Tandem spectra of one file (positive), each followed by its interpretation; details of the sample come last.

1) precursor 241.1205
MAJOR (>20%)	56.049 [C3H6N+] 70.065 [C4H8N+] 84.045 [C4H6NO+] 86.096 [C5H12N+] 125.069 129.066 [C5H9N2O2+] 132.102 [C6H14NO2+] 181.097 [C9H13N2O2+] 197.128 [C10H17N2O2+] 209.091 [C10H13N2O3+]
MINOR (<20%)	69.069 [C5H9+] 105.045 [C6H5N2+] 141.066 [C6H9N2O2+] 225.122
Annotation: Ion formula probably C11H17N2O4+. RT 1.5 min.

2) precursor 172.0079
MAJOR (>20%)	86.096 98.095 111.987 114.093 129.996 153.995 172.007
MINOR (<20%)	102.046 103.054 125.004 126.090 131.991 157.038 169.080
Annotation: C6H6NO3S+; most likely C6H5NO3S as [M+H]+. No structure assigned. RT 1.5 min.

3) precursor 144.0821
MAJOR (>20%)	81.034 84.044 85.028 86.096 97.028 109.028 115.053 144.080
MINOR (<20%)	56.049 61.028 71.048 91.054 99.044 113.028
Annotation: Ion formula probably C10H10N+. Some main peaks are unassigned, so the spectrum may be mixed. RT 1.5 min.

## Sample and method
Acquired on: Xevo G2 Q-Tof
Run type: medium control
Dataset: Stachybotrys at
Repository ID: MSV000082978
